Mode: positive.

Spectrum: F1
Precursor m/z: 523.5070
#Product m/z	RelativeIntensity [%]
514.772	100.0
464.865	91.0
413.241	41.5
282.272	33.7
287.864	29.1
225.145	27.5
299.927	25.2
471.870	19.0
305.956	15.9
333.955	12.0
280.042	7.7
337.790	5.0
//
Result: Reads as inorganic or metal-containing ion. Eluted at 147 s.

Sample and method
Sample origin: Fungi
MS platform: amaZon X
Preparation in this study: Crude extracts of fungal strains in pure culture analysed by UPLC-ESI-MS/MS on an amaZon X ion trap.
Material: crude extract of pure fungal culture
Setting: root endosphere isolate
Method: UPLC-ESI-MS/MS, amaZon X
Data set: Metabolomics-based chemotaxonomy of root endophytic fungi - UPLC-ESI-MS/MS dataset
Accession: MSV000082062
